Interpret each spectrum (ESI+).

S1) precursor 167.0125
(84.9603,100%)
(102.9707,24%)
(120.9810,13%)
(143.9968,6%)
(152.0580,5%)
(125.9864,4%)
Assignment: Likely inorganic or metal-containing ion. RT 0.5 min.

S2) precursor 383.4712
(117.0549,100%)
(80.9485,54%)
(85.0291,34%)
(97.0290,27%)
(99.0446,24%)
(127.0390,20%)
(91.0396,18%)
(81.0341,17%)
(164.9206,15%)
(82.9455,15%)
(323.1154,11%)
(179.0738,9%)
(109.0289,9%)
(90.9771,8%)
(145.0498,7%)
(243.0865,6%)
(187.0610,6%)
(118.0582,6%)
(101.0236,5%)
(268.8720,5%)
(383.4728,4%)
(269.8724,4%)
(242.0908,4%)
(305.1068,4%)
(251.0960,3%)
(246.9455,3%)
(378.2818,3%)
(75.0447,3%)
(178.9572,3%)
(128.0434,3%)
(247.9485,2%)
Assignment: Low-mass fragments fit 145.0498 C6H9O4+, 127.0390 C6H7O3+, 117.0549 C5H9O3+, 109.0289 C6H5O2+, 99.0446 C5H7O2+, 97.0290 C5H5O2+, 91.0396 C3H7O3+, 85.0291 C4H5O2+, 81.0341 C5H5O+. RT 0.6 min.

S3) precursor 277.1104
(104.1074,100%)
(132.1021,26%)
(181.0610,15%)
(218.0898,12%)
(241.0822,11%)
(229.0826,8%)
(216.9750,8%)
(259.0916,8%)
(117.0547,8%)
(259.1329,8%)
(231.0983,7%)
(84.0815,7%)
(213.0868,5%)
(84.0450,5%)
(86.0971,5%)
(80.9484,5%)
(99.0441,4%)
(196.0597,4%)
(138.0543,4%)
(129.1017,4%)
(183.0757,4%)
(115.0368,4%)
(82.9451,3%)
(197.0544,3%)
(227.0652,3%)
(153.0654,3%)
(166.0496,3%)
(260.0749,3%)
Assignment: Low-mass fragments fit 117.0547 C5H9O3+, 86.0971 C5H12N+, 84.0815 C5H10N+, 84.0450 C4H6NO+. RT 0.6 min.

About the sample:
Source given for the study: environmental samples
Acquired on: Q Exactive
Material: seawater dissolved organic matter
Extract: PPL solid-phase extraction
Dataset: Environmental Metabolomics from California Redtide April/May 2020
